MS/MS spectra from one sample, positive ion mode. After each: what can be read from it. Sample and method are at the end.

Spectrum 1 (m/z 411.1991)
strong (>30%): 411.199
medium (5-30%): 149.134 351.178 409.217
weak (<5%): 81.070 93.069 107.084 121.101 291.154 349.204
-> Ion formula probably C19H32NaO8+. RT 3.8 min.
Peak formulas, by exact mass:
  81.070 C6H9+
  93.069 C7H9+
  121.101 C9H13+
  351.178 C17H28NaO6+
  411.199 C19H32NaO8+ (precursor)

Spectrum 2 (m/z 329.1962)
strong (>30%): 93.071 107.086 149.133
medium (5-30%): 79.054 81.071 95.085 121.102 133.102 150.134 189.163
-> C17H29O6+; most likely C17H28O6 as [M+H]+. No structure assigned. Class: Carboxylic acids and derivatives. RT 3.8 min.
Peak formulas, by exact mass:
  79.054 C6H7+
  95.085 C7H11+
  107.086 C8H11+
  121.102 C9H13+
  149.133 C11H17+
  189.163 C14H21+

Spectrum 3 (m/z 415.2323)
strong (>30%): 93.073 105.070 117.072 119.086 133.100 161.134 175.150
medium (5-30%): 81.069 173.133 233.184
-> Ion formula probably C21H35O8+. Some main peaks are unassigned, so the spectrum may be mixed. RT 4.0 min.

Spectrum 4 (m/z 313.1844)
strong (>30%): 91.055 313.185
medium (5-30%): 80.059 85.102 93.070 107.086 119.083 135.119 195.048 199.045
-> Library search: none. No formula scored well. Low-mass fragments fit 107.086 C8H11+, 93.070 C7H9+, 85.102 C6H13+. RT 3.9 min.

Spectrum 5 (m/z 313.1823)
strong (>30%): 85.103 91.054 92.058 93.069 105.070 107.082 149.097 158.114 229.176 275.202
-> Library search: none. No formula scored well. Low-mass fragments fit 149.097 C10H13O+, 105.070 C8H9+, 91.054 C7H7+. Often a marker: 91.054 (benzyl or tropylium); isomers are possible. RT 3.8 min.

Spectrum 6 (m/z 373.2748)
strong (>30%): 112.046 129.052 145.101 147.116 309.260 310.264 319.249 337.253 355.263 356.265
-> Ion formula probably C24H37O3+. RT 3.8 min.

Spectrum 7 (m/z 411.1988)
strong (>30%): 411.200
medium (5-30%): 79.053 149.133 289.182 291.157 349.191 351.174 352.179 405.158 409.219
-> Ion formula probably C19H32NaO8+. RT 3.8 min.

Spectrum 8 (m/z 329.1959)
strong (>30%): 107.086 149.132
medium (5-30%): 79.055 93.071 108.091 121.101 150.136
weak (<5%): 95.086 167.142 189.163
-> C17H29O6+; most likely C17H28O6 as [M+H]+. No structure assigned. Class: Carboxylic acids and derivatives. RT 3.9 min.
Peak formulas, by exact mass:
  79.055 C6H7+
  93.071 C7H9+
  95.086 C7H11+
  107.086 C8H11+
  121.101 C9H13+
  149.132 C11H17+

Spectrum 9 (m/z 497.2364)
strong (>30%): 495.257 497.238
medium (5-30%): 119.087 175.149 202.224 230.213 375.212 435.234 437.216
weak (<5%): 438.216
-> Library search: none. No formula scored well. Losses from the precursor: C2H4O2 to 437.216. RT 3.9 min.

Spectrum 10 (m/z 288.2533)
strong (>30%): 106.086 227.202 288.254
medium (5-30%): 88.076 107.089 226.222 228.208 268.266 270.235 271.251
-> C16H34NO3+; most likely C16H33NO3 as [M+H]+. No structure assigned. Class: Carboxylic acids and derivatives. This scan alone may not settle the call. RT 4.0 min.
Peak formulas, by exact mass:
  88.076 C4H10NO+
  106.086 C4H12NO2+
  288.254 C16H34NO3+ (precursor)

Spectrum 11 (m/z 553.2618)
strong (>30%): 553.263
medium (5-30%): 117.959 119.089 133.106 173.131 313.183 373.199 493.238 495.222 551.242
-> Ion formula probably C26H42NaO11+. This scan alone may not settle the call. RT 3.8 min.

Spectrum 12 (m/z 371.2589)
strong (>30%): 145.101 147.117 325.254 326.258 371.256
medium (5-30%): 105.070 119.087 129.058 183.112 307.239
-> The ion is C24H35O3+. RT 3.9 min.

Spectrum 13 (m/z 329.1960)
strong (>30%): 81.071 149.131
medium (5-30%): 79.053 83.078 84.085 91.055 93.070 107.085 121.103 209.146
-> Ion formula probably C17H29O6+. Some main peaks are unassigned, so the spectrum may be mixed. RT 3.8 min.

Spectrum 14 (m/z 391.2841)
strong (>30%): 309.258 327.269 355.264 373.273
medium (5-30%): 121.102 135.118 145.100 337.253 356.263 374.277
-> [M+H]+ of C24H38O4; best candidate, uncertain: 12-Ketolithocholic acid, CC(CCC(=O)O)C1CCC2C3CCC4CC(O)CCC4(C)C3CC(=O)C12C. Class: Steroids and steroid derivatives. RT 3.7 min.
Candidates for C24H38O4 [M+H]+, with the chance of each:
  12-Ketolithocholic acid, CC(CCC(=O)O)C1CCC2C3CCC4CC(O)CCC4(C)C3CC(=O)C12C, p=57%
  CC(CCC(=O)O)C1CCC2C3CCC4CCCCC4(C)C3C(=O)C(O)C12C, p=7%
  3beta-Hydroxy-11-oxo-5beta-cholan-24-oic Acid, CC(CCC(=O)O)C1CCC2C3CCC4CC(O)CCC4(C)C3C(=O)CC12C, p=4%
  3a,7k-chenodeoxy-cholic-acid, CC(CCC(=O)O)C1CCC2C3C(=O)CC4CC(O)CCC4(C)C3CCC12C, p=4%
  7beta-Hydroxy-12-oxo-5beta-cholan-24-oic Acid, CC(CCC(=O)O)C1CCC2C3C(O)CC4CCCCC4(C)C3CC(=O)C12C, p=4%
  something else, p=24%
Peak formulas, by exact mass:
  121.102 C9H13+
  309.258 C23H33+
  327.269 C23H35O+
  337.253 C24H33O+
  355.264 C24H35O2+
  373.273 C24H37O3+

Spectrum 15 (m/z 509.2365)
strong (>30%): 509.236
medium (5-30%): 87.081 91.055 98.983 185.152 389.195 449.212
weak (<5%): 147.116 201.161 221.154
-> Ion formula probably C24H38NaO10+. RT 4.0 min.

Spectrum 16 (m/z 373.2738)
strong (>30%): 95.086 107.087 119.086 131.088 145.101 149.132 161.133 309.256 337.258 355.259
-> The ion is C24H37O3+. RT 3.8 min.

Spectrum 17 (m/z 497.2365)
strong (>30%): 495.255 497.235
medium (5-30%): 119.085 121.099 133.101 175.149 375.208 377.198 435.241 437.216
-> Ion formula probably C23H38NaO10+. RT 4.0 min.

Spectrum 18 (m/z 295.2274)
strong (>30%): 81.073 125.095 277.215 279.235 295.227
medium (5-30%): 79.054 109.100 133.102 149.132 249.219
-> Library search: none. No formula scored well. Low-mass fragments fit 79.054 C6H7+. RT 4.0 min.

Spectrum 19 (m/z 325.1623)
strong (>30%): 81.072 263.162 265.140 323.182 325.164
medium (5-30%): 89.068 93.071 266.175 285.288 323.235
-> Ion formula probably C15H26NaO6+. RT 3.7 min.

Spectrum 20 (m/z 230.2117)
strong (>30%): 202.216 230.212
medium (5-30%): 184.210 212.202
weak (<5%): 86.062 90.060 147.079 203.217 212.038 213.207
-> C13H28NO2+; most likely C13H27NO2 as [M+H]+. No structure assigned. This scan alone may not settle the call. RT 3.9 min.
Peak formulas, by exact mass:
  202.216 C12H28NO+
  230.212 C13H28NO2+ (precursor)

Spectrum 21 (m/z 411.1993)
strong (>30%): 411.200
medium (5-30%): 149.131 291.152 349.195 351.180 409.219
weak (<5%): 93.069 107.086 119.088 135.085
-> Ion formula probably C19H32NaO8+. RT 3.8 min.

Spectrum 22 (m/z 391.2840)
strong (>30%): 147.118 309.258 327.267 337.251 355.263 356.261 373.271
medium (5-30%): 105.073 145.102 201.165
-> The ion is C24H39O4+. This scan alone may not settle the call. RT 3.7 min.

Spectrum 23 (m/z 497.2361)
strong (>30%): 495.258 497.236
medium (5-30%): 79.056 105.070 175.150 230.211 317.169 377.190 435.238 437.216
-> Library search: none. No formula scored well. Low-mass fragments fit 105.070 C8H9+. RT 3.9 min.

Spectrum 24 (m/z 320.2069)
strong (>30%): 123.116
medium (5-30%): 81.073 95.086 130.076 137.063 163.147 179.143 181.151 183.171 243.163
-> Ion formula probably C15H30NO6+. RT 3.7 min.
Peak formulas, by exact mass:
  95.086 C7H11+
  123.116 C9H15+
  163.147 C12H19+
  179.143 C12H19O+

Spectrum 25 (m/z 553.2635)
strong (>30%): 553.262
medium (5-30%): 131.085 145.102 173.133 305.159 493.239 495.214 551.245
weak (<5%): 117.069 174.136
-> Ion formula probably C26H42NaO11+. This scan alone may not settle the call. RT 3.7 min.
Peak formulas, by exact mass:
  131.085 C10H11+
  145.102 C11H13+
  173.133 C13H17+
  305.159 C14H25O7+
  493.239 C24H38NaO9+
  553.262 C26H42NaO11+ (precursor)

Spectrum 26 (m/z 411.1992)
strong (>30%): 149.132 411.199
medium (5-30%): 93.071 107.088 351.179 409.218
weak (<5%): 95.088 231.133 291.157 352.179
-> Ion formula probably C19H32NaO8+. This scan alone may not settle the call. RT 3.9 min.
Peak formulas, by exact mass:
  149.132 C11H17+
  291.157 C15H24NaO4+
  351.179 C17H28NaO6+
  411.199 C19H32NaO8+ (precursor)

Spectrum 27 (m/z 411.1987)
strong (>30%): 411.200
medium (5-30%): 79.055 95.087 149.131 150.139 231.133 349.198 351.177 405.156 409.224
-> Ion formula probably C19H32NaO8+. RT 3.8 min.

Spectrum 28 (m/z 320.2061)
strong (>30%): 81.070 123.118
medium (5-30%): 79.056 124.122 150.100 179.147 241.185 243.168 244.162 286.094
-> Ion formula probably C15H30NO6+. This scan alone may not settle the call. Some main peaks are unassigned, so the spectrum may be mixed. RT 3.7 min.

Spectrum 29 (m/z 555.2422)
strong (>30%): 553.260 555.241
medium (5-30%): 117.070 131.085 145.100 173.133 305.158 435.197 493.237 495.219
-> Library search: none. No formula scored well. Low-mass fragments fit 173.133 C13H17+, 117.070 C9H9+. RT 3.7 min.

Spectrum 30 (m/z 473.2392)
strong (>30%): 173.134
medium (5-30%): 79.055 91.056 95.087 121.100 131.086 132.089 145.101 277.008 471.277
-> The ion is C23H37O10+. This scan alone may not settle the call. RT 3.7 min.

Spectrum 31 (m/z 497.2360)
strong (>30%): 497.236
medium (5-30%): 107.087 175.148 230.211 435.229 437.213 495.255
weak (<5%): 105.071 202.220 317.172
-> Ion formula probably C23H38NaO10+. RT 3.9 min.

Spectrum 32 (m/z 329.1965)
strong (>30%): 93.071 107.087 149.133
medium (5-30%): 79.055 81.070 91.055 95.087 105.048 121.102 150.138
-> C17H29O6+; most likely C17H28O6 as [M+H]+. No structure assigned. Class: Carboxylic acids and derivatives. This scan alone may not settle the call. RT 3.8 min.
Peak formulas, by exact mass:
  81.070 C6H9+
  91.055 C7H7+
  121.102 C9H13+
  149.133 C11H17+

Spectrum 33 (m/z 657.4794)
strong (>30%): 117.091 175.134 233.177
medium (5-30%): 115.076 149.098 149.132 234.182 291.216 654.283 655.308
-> [M+H]+ of C33H68O12; a weak lead is PPG (11), CC(O)COC(C)COC(C)COC(C)COC(C)COC(C)COC(C)COC(C)COC(C)COC(C)COC(C)CO or something close to it. RT 3.8 min.
Candidates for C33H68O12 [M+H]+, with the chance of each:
  PPG (11), CC(O)COC(C)COC(C)COC(C)COC(C)COC(C)COC(C)COC(C)COC(C)COC(C)COC(C)CO, p=43%
  something else, p=57%
Peak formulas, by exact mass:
  115.076 C6H11O2+
  117.091 C6H13O2+
  149.132 C11H17+
  291.216 C15H31O5+

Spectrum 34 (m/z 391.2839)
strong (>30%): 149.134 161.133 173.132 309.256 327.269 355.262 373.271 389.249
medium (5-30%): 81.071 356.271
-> The ion is C24H39O4+. RT 3.7 min.

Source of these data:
Source: Homo sapiens
Mass spectrometer: maXis
Study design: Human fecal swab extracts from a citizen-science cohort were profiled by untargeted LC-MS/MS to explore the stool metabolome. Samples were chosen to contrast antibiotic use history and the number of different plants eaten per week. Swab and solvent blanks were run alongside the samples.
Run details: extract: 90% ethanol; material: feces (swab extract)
Data set: AMG 500 09202016
Accession: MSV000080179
